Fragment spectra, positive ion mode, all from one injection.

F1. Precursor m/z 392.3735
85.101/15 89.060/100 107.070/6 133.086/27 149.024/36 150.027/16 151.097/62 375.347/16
Likely 2-[2-(2-hexadecoxyethoxy)ethoxy]ethanol, CCCCCCCCCCCCCCCCOCCOCCOCCO or a close isomer (C22H46O4, [M+NH4]+). Class: Organooxygen compounds. tR 704 s.
Candidates for C22H46O4 [M+NH4]+, with the chance of each: 2-[2-(2-hexadecoxyethoxy)ethoxy]ethanol, CCCCCCCCCCCCCCCCOCCOCCOCCO: 0.70; none of these: 0.30
Assigned peaks: 85.101 C6H13+; 107.070 C4H11O3+; 151.097 C6H15O4+; 375.347 C22H47O4+ (loss of NH3)

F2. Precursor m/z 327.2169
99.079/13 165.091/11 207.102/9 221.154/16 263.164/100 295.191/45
Ion formula probably C18H31O5+. tR 630 s.
Assigned peaks: 165.091 C10H13O2+ (loss of C8H18O3); 221.154 C14H21O2+ (loss of C4H10O3); 263.164 C16H23O3+ (loss of C2H8O2); 295.191 C17H27O4+ (loss of CH4O)

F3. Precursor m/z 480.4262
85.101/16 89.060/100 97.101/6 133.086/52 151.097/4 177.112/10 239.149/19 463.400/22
[M+NH4]+ of C26H54O6; a weak lead is 2-[2-[2-[2-(2-hexadecoxyethoxy)ethoxy]ethoxy]ethoxy]ethanol, CCCCCCCCCCCCCCCCOCCOCCOCCOCCOCCO or something close to it. tR 702 s.
Candidates for C26H54O6 [M+NH4]+, with the chance of each: 2-[2-[2-[2-(2-hexadecoxyethoxy)ethoxy]ethoxy]ethoxy]ethanol, CCCCCCCCCCCCCCCCOCCOCCOCCOCCOCCO: 0.69; none of these: 0.31
Assigned peaks: 85.101 C6H13+; 97.101 C7H13+; 151.097 C6H15O4+; 239.149 C10H23O6+; 463.400 C26H55O6+ (loss of NH3)

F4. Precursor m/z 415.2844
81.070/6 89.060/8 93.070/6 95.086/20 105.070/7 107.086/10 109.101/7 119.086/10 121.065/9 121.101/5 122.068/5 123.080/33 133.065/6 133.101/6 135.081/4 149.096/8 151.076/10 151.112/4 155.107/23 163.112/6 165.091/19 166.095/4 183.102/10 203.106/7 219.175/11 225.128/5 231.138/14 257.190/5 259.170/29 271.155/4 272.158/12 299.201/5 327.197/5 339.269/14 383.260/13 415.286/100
Ion formula probably C26H39O4+. tR 638 s.
Assigned peaks: 81.070 C6H9+; 93.070 C7H9+; 95.086 C7H11+; 105.070 C8H9+; 107.086 C8H11+; 109.101 C8H13+; 119.086 C9H11+; 121.065 C8H9O+; 121.101 C9H13+; 123.080 C8H11O+; 133.065 C9H9O+; 133.101 C10H13+; 135.081 C9H11O+; 149.096 C10H13O+; 151.076 C9H11O2+; 151.112 C10H15O+; 155.107 C9H15O2+; 163.112 C11H15O+; 165.091 C10H13O2+; 183.102 C10H15O3+; 203.106 C13H15O2+; 219.175 C15H23O+ (loss of C11H16O3); 225.128 C16H17O+ (loss of C10H22O3); 231.138 C15H19O2+ (loss of C11H20O2); 257.190 C18H25O+ (loss of C8H14O3); 259.170 C17H23O2+ (loss of C9H16O2); 299.201 C20H27O2+ (loss of C6H12O2); 327.197 C21H27O3+ (loss of C5H12O); 339.269 C24H35O+ (loss of C2H4O3); 383.260 C25H35O3+ (loss of CH4O); 415.286 precursor

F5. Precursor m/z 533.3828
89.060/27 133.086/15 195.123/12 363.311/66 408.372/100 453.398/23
Low-mass fragments fit 133.086 C6H13O3+, 89.060 C4H9O2+. Possible markers: 89.060 (polyethylene glycol unit). No confident formula. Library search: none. tR 717 s.

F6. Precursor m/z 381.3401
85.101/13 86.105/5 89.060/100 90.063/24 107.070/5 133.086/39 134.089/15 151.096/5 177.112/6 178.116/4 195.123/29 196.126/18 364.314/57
Neutral losses: NH3 to 364.314. Low-mass fragments fit 133.086 C6H13O3+, 89.060 C4H9O2+, 85.101 C6H13+. Possible markers: 133.086 (polyethylene glycol unit), 89.060 (polyethylene glycol unit). No confident formula. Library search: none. tR 648 s.

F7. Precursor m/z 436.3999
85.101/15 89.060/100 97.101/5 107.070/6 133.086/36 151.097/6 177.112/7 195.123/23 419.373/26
Likely 2-[2-[2-(2-hexadecoxyethoxy)ethoxy]ethoxy]ethanol, CCCCCCCCCCCCCCCCOCCOCCOCCOCCO or a close isomer (C24H50O5, [M+NH4]+). tR 703 s.
Candidates for C24H50O5 [M+NH4]+, with the chance of each: 2-[2-[2-(2-hexadecoxyethoxy)ethoxy]ethoxy]ethanol, CCCCCCCCCCCCCCCCOCCOCCOCCOCCO: 0.73; none of these: 0.27
Assigned peaks: 85.101 C6H13+; 97.101 C7H13+; 107.070 C4H11O3+; 151.097 C6H15O4+; 195.123 C8H19O5+; 419.373 C24H51O5+ (loss of NH3)

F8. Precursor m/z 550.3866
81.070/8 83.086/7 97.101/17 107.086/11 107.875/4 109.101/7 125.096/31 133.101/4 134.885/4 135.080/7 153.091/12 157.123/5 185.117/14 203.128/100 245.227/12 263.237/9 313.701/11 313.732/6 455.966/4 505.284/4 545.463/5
Tentative formulas, best first: C28H57NO7P+ (score 0.73, explains 75%). If right, neutral C28H56NO7P, [M+H]+. If C28H57NO7P+: assigned ions: 263.237 C18H31O+, 245.227 C18H29+, 203.128 C10H19O4+, 185.117 C10H17O3+, 157.123 C9H17O2+, 153.091 C9H13O2+, 135.080 C9H11O+, 133.101 C10H13+, 125.096 C8H13O+, 109.101 C8H13+, 107.086 C8H11+, 97.101 C7H13+, 83.086 C6H11+, 81.070 C6H9+. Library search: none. tR 715 s.

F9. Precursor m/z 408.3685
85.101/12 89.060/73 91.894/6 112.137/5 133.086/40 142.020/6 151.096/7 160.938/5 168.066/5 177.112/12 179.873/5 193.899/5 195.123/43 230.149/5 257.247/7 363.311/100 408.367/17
[M+NH4]+ of C22H46O5; a weak lead is 2-[2-[2-(2-tetradecoxyethoxy)ethoxy]ethoxy]ethanol, CCCCCCCCCCCCCCOCCOCCOCCOCCO or something close to it. Class: Organooxygen compounds. tR 717 s.
Candidates for C22H46O5 [M+NH4]+, with the chance of each: 2-[2-[2-(2-tetradecoxyethoxy)ethoxy]ethoxy]ethanol, CCCCCCCCCCCCCCOCCOCCOCCOCCO: 0.40; none of these: 0.60
Assigned peaks: 85.101 C6H13+; 151.096 C6H15O4+; 195.123 C8H19O5+; 363.311 C20H43O5+ (loss of C2H7N); 408.367 precursor

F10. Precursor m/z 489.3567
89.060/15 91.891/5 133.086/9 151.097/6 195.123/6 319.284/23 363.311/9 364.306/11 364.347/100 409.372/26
Low-mass fragments fit 151.097 C6H15O4+, 133.086 C6H13O3+, 89.060 C4H9O2+. No confident formula. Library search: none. tR 714 s.

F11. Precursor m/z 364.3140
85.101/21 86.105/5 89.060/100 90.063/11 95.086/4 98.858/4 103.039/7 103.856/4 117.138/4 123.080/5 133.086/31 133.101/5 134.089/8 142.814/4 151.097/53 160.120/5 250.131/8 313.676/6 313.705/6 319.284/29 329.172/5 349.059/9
[M+H]+ of C20H42O5; a weak lead is 3,6,9,12-Tetraoxatetracosan-1-ol, CCCCCCCCCCCCOCCOCCOCCOCCO or something close to it. The selected precursor is its M+1 isotope peak. tR 649 s.

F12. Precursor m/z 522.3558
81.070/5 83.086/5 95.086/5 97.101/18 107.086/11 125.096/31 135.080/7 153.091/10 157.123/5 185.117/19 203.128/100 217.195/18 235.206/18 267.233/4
Tentative formulas, best first: C26H53NO7P+ (score 0.60, explains 97%). If right, neutral C26H52NO7P, [M+H]+. If C26H53NO7P+: assigned ions: 267.233 C17H31O2+, 235.206 C16H27O+, 217.195 C16H25+, 203.128 C10H19O4+, 185.117 C10H17O3+, 157.123 C9H17O2+, 153.091 C9H13O2+, 135.080 C9H11O+, 125.096 C8H13O+, 107.086 C8H11+, 97.101 C7H13+, 95.086 C7H11+, 83.086 C6H11+, 81.070 C6H9+. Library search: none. tR 685 s.

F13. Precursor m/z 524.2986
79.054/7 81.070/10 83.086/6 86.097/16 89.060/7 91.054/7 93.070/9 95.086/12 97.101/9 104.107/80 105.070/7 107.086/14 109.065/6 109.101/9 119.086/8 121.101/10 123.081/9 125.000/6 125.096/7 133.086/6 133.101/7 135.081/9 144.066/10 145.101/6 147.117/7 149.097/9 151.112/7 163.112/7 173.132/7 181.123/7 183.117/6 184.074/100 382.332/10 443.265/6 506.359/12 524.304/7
A weak lead: PC 16:1;O, C24H46NO9P, [M+H]+. tR 633 s.
Assigned peaks: 79.054 C6H7+; 81.070 C6H9+; 83.086 C6H11+; 86.097 C5H12N+; 89.060 C4H9O2+; 91.054 C7H7+; 93.070 C7H9+; 95.086 C7H11+; 97.101 C7H13+; 104.107 C5H14NO+; 105.070 C8H9+; 107.086 C8H11+; 109.065 C7H9O+; 109.101 C8H13+; 119.086 C9H11+; 121.101 C9H13+; 123.081 C8H11O+; 125.000 C2H6O4P+; 125.096 C8H13O+; 133.086 C6H13O3+; 133.101 C10H13+; 135.081 C9H11O+; 144.066 C6H10NO3+; 145.101 C11H13+; 147.117 C11H15+; 149.097 C10H13O+; 151.112 C10H15O+; 163.112 C11H15O+; 173.132 C13H17+; 181.123 C11H17O2+; 183.117 C14H15+; 184.074 C5H15NO4P+; 382.332 C23H44NO3+ (loss of CH3O6P); 524.304 precursor

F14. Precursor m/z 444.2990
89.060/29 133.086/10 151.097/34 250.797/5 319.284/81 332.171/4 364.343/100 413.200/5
Neutral losses: SO3 to 364.343. Low-mass fragments fit 151.097 C6H15O4+, 133.086 C6H13O3+, 89.060 C4H9O2+. Possible markers: 89.060 (polyethylene glycol unit). No confident formula. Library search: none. tR 709 s.

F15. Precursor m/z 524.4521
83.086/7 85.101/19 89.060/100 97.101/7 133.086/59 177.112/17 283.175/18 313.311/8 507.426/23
[M+NH4]+ of C28H58O7; a weak lead is CCCCCCCCCCCCCCCCOCCOCCOCCOCCOCCOCCO or something close to it. tR 701 s.
Candidates for C28H58O7 [M+NH4]+, with the chance of each: CCCCCCCCCCCCCCCCOCCOCCOCCOCCOCCOCCO: 0.57; none of these: 0.43
Assigned peaks: 83.086 C6H11+; 85.101 C6H13+; 97.101 C7H13+; 283.175 C12H27O7+; 507.426 C28H59O7+ (loss of NH3)

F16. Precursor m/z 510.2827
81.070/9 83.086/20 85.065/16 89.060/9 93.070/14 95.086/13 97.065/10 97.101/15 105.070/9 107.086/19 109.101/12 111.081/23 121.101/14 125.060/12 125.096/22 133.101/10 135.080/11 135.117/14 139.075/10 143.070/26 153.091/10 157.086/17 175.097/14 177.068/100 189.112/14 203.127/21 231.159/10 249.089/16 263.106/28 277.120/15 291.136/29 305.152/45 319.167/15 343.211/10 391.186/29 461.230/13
Low-mass fragments fit 157.086 C8H13O3+, 143.070 C7H11O3+, 139.075 C8H11O2+, 135.117 C10H15+, 135.080 C9H11O+, 133.101 C10H13+, 125.096 C8H13O+, 125.060 C7H9O2+, 121.101 C9H13+, 111.081 C7H11O+, 109.101 C8H13+, 107.086 C8H11+, 105.070 C8H9+, 97.101 C7H13+, 97.065 C6H9O+, 95.086 C7H11+, 93.070 C7H9+, 89.060 C4H9O2+, 85.065 C5H9O+, 83.086 C6H11+, 81.070 C6H9+. No confident formula. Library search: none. tR 642 s.

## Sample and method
Source given for the study: Ocean Environmental Samples
Acquired on: Q Exactive
Setting: ocean, CCE P2107 cruise
Method: Q Exactive
Data set: 220420 CCEP2107JA EnvMetabOrbi
